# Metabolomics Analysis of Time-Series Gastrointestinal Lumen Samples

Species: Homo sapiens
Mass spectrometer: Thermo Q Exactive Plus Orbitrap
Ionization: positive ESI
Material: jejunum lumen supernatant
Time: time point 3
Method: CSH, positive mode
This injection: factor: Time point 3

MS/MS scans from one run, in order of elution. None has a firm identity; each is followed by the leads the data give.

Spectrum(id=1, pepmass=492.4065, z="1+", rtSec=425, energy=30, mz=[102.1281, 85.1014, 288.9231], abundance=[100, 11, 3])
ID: Ion formula probably C30H54NO4+.
Assigned peaks: m/z 85.1014 C6H13+

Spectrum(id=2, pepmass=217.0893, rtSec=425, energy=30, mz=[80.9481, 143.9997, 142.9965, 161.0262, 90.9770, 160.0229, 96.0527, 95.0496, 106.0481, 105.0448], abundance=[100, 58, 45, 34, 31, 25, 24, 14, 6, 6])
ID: Mass differences fit C4H8 to 161.0262. Fragments with one fitting formula: 95.0496 C6H7O+.

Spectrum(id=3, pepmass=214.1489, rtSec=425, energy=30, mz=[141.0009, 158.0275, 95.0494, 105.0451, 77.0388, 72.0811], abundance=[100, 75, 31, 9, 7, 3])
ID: No annotation. The spectrum may be mixed.

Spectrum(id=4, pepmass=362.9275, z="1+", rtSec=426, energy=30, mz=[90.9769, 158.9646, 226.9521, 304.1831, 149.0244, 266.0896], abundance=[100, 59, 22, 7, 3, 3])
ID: Reads as salt cluster ion (C5H5O10Na6+).

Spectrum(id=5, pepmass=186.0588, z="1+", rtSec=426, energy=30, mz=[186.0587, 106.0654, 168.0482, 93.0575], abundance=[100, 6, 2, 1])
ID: Ion formula probably C8H12NO2S+. The call may need more than this one scan.
Assigned peaks: m/z 93.0575 C6H7N+•; m/z 106.0654 C7H8N+ (loss of CH4O2S); m/z 168.0482 C8H10NOS+ (loss of H2O); m/z 186.0587 precursor

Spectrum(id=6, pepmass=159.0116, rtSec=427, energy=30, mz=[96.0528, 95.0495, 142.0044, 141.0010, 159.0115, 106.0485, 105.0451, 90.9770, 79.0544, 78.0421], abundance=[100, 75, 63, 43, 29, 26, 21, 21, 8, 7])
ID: Composition C6H7O3S+; not identified further. Much of the strong signal is not assigned to this ion.

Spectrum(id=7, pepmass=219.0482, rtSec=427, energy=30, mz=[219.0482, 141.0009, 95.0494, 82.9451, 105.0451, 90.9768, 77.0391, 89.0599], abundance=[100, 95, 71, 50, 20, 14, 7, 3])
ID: Likely Diphenylsulfone, O=S(=O)(c1ccccc1)c1ccccc1 (C12H10O2S, [M+H]+). Class: Benzene and substituted derivatives.
Ranked candidates for C12H10O2S [M+H]+: Diphenylsulfone, O=S(=O)(c1ccccc1)c1ccccc1, p=86%; something else, p=14%
Assigned peaks: m/z 77.0391 C6H5+ phenyl; m/z 95.0494 C6H7O+ (loss of C6H4OS); m/z 141.0009 C6H5O2S+ (piece *S(=O)(=O)c1ccccc1); m/z 219.0482 precursor

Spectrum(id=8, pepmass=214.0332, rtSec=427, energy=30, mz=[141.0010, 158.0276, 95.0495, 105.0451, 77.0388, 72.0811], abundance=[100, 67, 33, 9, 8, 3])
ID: Not annotated. The spectrum may be mixed.

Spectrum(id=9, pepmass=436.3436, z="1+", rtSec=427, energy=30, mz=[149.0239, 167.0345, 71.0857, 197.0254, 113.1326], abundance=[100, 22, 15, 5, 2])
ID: Likely formula C26H42O4 ([M+NH4]+, ion C26H46NO4+). Class: Benzene and substituted derivatives.
Ranked candidates for C26H42O4 [M+NH4]+: Dinonyl phthalate, CCCCCCCCCOC(=O)c1ccccc1C(=O)OCCCCCCCCC, p=11%; Octyl decyl phthalate, CCCCCCCCCCOC(=O)c1ccccc1C(=O)OCCCCCCCC, p=5%; 1-O-heptyl 2-O-undecyl benzene-1,2-dicarboxylate, CCCCCCCCCCCOC(=O)c1ccccc1C(=O)OCCCCCCC, p=4%; bis(2-ethylheptyl) benzene-1,2-dicarboxylate, CCCCCC(CC)COC(=O)c1ccccc1C(=O)OCC(CC)CCCCC, p=3%; something else, p=77%
Assigned peaks: m/z 71.0857 C5H11+; m/z 149.0239 C8H5O3+; m/z 167.0345 C8H7O4+

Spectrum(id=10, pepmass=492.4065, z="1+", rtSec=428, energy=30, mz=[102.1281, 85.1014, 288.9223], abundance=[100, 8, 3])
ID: Ion formula probably C30H54NO4+.
Assigned peaks: m/z 85.1014 C6H13+; m/z 102.1281 C6H16N+

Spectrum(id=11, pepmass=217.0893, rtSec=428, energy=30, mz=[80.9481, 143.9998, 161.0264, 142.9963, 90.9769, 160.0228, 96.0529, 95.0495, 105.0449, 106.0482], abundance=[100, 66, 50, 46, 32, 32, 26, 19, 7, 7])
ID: Mass differences fit C4H8 to 161.0264. Fragments with one fitting formula: 95.0495 C6H7O+.

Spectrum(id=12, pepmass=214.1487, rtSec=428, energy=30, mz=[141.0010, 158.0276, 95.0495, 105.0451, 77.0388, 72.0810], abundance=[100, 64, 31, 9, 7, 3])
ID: No confident match or formula. The spectrum may be mixed.

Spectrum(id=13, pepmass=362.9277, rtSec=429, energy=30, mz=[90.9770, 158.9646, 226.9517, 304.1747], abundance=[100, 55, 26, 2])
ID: Reads as inorganic or metal-containing ion.

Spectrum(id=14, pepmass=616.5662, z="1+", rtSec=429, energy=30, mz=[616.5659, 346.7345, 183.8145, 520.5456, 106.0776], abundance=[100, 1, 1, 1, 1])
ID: Reads as inorganic or metal-containing ion.

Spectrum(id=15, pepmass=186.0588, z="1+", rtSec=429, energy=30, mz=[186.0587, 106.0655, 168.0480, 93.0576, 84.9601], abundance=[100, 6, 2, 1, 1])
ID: Ion formula probably C8H12NO2S+. The call may need more than this one scan.
Assigned peaks: m/z 93.0576 C6H7N+•; m/z 106.0655 C7H8N+ (loss of CH4O2S); m/z 168.0480 C8H10NOS+ (loss of H2O); m/z 186.0587 precursor

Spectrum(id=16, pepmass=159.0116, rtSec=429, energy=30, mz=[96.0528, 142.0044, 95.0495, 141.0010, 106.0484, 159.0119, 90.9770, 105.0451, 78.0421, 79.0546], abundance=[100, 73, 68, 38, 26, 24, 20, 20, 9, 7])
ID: Composition C6H7O3S+; not identified further. Much of the strong signal is not assigned to this ion. The spectrum may be mixed.

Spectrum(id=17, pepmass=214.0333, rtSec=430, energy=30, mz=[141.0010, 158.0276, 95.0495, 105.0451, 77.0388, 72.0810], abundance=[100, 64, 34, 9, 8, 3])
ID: No confident match or formula. The spectrum may be mixed.

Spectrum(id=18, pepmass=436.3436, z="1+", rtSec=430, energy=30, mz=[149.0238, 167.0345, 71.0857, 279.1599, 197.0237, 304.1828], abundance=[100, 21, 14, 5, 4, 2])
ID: Likely formula C26H42O4 ([M+NH4]+, ion C26H46NO4+).
Ranked candidates for C26H42O4 [M+NH4]+: Dinonyl phthalate, CCCCCCCCCOC(=O)c1ccccc1C(=O)OCCCCCCCCC, p=11%; Octyl decyl phthalate, CCCCCCCCCCOC(=O)c1ccccc1C(=O)OCCCCCCCC, p=5%; 1-O-heptyl 2-O-undecyl benzene-1,2-dicarboxylate, CCCCCCCCCCCOC(=O)c1ccccc1C(=O)OCCCCCCC, p=4%; bis(2-ethylheptyl) benzene-1,2-dicarboxylate, CCCCCC(CC)COC(=O)c1ccccc1C(=O)OCC(CC)CCCCC, p=3%; something else, p=77%
Assigned peaks: m/z 71.0857 C5H11+; m/z 149.0238 C8H5O3+; m/z 167.0345 C8H7O4+; m/z 279.1599 C16H23O4+ (loss of C10H23N)

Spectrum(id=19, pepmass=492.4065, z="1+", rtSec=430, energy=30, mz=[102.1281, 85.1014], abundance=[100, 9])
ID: Ion formula probably C30H54NO4+.
Assigned peaks: m/z 85.1014 C6H13+; m/z 102.1281 C6H16N+

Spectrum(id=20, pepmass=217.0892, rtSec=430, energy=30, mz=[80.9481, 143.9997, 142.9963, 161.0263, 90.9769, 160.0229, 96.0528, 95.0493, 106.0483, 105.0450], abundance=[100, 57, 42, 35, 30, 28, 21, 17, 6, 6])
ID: Mass differences fit C4H8 to 161.0263. Fragments with one fitting formula: 95.0493 C6H7O+.

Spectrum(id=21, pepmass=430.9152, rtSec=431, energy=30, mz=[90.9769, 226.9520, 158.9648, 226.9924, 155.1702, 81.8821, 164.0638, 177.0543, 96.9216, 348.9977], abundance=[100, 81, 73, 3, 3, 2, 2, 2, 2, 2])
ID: Reads as salt cluster ion (C6H6O12Na7+).

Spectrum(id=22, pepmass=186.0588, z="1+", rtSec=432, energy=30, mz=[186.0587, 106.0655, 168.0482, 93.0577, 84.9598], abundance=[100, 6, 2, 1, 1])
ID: Ion formula probably C8H12NO2S+. The call may need more than this one scan.
Assigned peaks: m/z 93.0577 C6H7N+•; m/z 106.0655 C7H8N+ (loss of CH4O2S); m/z 168.0482 C8H10NOS+ (loss of H2O); m/z 186.0587 precursor

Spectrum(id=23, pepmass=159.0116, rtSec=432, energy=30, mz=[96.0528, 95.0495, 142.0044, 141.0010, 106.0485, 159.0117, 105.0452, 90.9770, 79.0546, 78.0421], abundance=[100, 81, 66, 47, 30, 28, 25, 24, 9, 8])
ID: Composition C6H7O3S+; not identified further. Much of the strong signal is not assigned to this ion. The spectrum may be mixed.

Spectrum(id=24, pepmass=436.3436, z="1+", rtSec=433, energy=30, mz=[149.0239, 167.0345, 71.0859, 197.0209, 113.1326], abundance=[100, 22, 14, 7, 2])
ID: Likely formula C26H42O4 ([M+NH4]+, ion C26H46NO4+). Class: Benzene and substituted derivatives.
Ranked candidates for C26H42O4 [M+NH4]+: Dinonyl phthalate, CCCCCCCCCOC(=O)c1ccccc1C(=O)OCCCCCCCCC, p=11%; Octyl decyl phthalate, CCCCCCCCCCOC(=O)c1ccccc1C(=O)OCCCCCCCC, p=5%; 1-O-heptyl 2-O-undecyl benzene-1,2-dicarboxylate, CCCCCCCCCCCOC(=O)c1ccccc1C(=O)OCCCCCCC, p=4%; bis(2-ethylheptyl) benzene-1,2-dicarboxylate, CCCCCC(CC)COC(=O)c1ccccc1C(=O)OCC(CC)CCCCC, p=3%; something else, p=77%
Assigned peaks: m/z 71.0859 C5H11+; m/z 149.0239 C8H5O3+; m/z 167.0345 C8H7O4+

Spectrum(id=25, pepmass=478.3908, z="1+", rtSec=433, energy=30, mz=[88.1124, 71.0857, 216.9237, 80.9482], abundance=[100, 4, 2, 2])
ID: Ion formula probably C29H52NO4+.
Assigned peaks: m/z 88.1124 C5H14N+

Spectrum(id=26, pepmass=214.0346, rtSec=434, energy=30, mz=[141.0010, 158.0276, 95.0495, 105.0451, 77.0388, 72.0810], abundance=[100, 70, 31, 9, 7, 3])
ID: Unassigned. The spectrum may be mixed.

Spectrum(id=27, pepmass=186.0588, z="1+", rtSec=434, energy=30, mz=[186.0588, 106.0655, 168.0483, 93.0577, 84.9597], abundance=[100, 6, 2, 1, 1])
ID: Ion formula probably C8H12NO2S+. The call may need more than this one scan.
Assigned peaks: m/z 93.0577 C6H7N+•; m/z 106.0655 C7H8N+ (loss of CH4O2S); m/z 168.0483 C8H10NOS+ (loss of H2O); m/z 186.0588 precursor

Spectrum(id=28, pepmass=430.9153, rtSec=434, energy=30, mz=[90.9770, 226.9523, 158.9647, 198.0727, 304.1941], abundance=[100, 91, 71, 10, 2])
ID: Reads as inorganic or metal-containing ion.

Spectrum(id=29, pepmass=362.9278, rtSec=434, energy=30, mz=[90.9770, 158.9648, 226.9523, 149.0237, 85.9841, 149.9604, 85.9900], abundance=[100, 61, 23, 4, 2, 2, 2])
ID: Reads as salt cluster ion (C5H5O10Na6+).

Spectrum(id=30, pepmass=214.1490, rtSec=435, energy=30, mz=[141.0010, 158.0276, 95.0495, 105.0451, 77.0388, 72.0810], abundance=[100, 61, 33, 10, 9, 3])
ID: Unknown. The spectrum may be mixed.

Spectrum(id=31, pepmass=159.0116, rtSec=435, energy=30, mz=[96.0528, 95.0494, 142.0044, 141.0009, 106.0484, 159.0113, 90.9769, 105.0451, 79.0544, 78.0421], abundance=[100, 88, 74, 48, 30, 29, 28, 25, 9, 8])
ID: Composition C6H7O3S+; not identified further. Much of the strong signal is not assigned to this ion. The spectrum may be mixed.

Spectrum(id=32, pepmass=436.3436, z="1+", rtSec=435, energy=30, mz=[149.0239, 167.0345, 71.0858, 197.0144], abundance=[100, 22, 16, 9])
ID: Likely formula C26H42O4 ([M+NH4]+, ion C26H46NO4+). Class: Benzene and substituted derivatives.
Ranked candidates for C26H42O4 [M+NH4]+: Dinonyl phthalate, CCCCCCCCCOC(=O)c1ccccc1C(=O)OCCCCCCCCC, p=11%; Octyl decyl phthalate, CCCCCCCCCCOC(=O)c1ccccc1C(=O)OCCCCCCCC, p=5%; 1-O-heptyl 2-O-undecyl benzene-1,2-dicarboxylate, CCCCCCCCCCCOC(=O)c1ccccc1C(=O)OCCCCCCC, p=4%; bis(2-ethylheptyl) benzene-1,2-dicarboxylate, CCCCCC(CC)COC(=O)c1ccccc1C(=O)OCC(CC)CCCCC, p=3%; something else, p=77%
Assigned peaks: m/z 71.0858 C5H11+; m/z 149.0239 C8H5O3+; m/z 167.0345 C8H7O4+

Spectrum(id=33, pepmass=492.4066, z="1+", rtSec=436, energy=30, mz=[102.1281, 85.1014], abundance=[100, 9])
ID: Ion formula probably C30H54NO4+.
Assigned peaks: m/z 85.1014 C6H13+; m/z 102.1281 C6H16N+

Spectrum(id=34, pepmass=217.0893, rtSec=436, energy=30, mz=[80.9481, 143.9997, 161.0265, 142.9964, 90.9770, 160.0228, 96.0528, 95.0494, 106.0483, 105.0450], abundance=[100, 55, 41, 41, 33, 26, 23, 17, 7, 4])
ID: Mass differences fit C4H8 to 161.0265. Fragments with one fitting formula: 95.0494 C6H7O+.
